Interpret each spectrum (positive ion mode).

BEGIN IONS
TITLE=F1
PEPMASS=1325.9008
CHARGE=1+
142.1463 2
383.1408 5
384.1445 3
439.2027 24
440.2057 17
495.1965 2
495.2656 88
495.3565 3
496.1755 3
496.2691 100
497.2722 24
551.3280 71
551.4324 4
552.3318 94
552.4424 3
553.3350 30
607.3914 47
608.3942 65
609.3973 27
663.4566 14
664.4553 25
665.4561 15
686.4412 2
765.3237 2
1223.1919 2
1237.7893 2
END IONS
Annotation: Tentative composition C84H127O8P2+. This ion alone may not settle the call. Some main peaks are unassigned, so the spectrum may be mixed. Retention 14.3 min. CE 30.

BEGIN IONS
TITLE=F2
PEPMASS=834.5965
102.9845 30
146.9823 89 C2H5NaO4P+
184.0731 100
278.8907 28
496.4782 32
651.5335 89 C43H71O4+
775.5228 59 C43H77NaO8P+
END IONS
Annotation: Tentative composition C46H86NNaO8P+. Likely class: Glycerophospholipids. This ion alone may not settle the call. (p = 0.88). Retention 14.3 min. CE 30.

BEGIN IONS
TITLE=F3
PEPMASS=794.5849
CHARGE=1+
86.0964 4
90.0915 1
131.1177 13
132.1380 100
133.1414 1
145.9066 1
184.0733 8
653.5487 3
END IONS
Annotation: Fragments with one fitting formula: 132.1380 C7H18NO+, 131.1177 C6H15N2O+. Retention 14.3 min. CE 30.

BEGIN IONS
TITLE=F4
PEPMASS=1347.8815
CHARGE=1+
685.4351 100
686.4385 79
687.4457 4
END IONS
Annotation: Tentative composition C84H126NaO8P2+. This ion alone may not settle the call. Some main peaks are unassigned, so the spectrum may be mixed. Retention 14.3 min. CE 30.

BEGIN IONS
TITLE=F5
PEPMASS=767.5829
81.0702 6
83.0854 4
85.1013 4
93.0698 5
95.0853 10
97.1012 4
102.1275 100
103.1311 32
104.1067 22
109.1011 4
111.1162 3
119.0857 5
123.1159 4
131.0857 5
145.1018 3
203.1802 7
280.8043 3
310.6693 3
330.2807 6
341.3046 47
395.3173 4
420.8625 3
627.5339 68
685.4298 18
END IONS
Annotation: Fragments with one fitting formula: 131.0857 C10H11+, 119.0857 C9H11+, 104.1067 C5H14NO+, 102.1275 C6H16N+, 95.0853 C7H11+, 93.0698 C7H9+, 81.0702 C6H9+. Retention 14.3 min. CE 30.

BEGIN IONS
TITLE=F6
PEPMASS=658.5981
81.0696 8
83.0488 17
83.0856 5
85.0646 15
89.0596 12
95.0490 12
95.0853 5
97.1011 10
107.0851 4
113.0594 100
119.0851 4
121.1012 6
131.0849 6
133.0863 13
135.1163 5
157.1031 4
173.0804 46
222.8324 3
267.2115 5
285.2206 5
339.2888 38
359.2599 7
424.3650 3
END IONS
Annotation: Fragments with one fitting formula: 173.0804 C8H13O4+, 131.0849 C10H11+, 121.1012 C9H13+, 113.0594 C6H9O2+, 97.1011 C7H13+, 95.0490 C6H7O+, 89.0596 C4H9O2+, 85.0646 C5H9O+, 83.0856 C6H11+, 83.0488 C5H7O+, 81.0696 C6H9+. Retention 14.3 min. CE 30.

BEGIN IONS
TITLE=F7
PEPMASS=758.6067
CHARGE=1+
86.0963 4
101.0611 1
104.1069 3
124.9996 2
184.0731 100 C5H15NO4P+
185.0772 2
236.2372 2
238.2530 4
250.2526 19 C17H32N+
455.8969 1
467.3100 2
546.2930 1
560.5413 6
571.6538 1
578.5556 2
650.5317 1
END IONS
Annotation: Tentative composition C43H85NO7P+. Likely class: Glycerophospholipids. (p = 0.87). Retention 14.3 min. CE 30.

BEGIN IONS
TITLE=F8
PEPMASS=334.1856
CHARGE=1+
62.0507 41
97.0646 100 C6H9O+
113.0599 74 C6H9O2+
117.9410 40
128.9606 40
155.1047 41
END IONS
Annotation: Ion C15H28NO7+, likely [M+NH4]+ of C15H24O7; structure open. This scan alone may not settle the call. (p = 0.75). Retention 14.3 min. CE 30.

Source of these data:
Organism: Caenorhabditis elegans
MS platform: Thermo Orbitrap ID-X Tribrid
This injection: material: whole worms (day 1 adults); method: positive mode lipidomics, C18; genotype: wild type; time: day 1 adult; medium: NGM plates with OP50, 51 mM NaCl; sample source: C.Elegans tissue
Title: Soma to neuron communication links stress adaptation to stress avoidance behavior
